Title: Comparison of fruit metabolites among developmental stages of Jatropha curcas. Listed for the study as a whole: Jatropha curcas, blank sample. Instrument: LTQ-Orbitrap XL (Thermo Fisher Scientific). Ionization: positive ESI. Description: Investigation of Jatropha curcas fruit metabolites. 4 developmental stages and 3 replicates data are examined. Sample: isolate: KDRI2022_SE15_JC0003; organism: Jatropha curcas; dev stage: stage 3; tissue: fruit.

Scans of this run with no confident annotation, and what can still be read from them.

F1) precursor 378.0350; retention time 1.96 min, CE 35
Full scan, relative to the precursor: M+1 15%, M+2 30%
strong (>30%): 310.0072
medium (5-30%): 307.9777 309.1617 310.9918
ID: Likely inorganic or metal-containing ion. This scan alone may not settle the call. Confidence 0.78.

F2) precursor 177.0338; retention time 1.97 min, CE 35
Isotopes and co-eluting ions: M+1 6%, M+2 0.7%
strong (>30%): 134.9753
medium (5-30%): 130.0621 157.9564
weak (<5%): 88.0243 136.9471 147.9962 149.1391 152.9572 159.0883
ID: Likely inorganic or metal-containing ion. This scan alone may not settle the call. Confidence 0.78.

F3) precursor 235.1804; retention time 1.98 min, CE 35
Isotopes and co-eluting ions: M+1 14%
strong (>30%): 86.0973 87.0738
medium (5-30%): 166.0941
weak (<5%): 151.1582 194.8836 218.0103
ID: Ion formula probably C14H23N2O+. Confidence 0.65.
Annotated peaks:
  86.0973 C5H12N+

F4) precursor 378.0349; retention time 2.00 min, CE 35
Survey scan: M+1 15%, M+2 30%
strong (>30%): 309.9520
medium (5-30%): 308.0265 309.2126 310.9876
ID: Likely inorganic or metal-containing ion. Confidence 0.80.

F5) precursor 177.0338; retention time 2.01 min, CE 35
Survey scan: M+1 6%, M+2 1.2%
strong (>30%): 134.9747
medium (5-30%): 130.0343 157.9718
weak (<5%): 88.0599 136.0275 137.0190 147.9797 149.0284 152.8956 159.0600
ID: Likely inorganic or metal-containing ion. This scan alone may not settle the call. Confidence 0.78.

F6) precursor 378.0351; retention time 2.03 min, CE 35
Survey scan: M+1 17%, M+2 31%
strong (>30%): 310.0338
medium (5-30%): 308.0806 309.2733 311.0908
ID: Likely inorganic or metal-containing ion. This scan alone may not settle the call. Confidence 0.78.

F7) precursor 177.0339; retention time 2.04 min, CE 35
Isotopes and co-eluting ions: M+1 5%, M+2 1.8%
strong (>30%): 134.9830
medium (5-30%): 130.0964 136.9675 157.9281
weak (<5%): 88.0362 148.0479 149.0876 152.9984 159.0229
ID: Likely inorganic or metal-containing ion. This scan alone may not settle the call. Confidence 0.78.

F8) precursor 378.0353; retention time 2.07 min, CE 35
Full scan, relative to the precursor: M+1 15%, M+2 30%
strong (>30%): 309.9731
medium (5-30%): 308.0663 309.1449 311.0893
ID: Likely inorganic or metal-containing ion. This scan alone may not settle the call. Confidence 0.78.
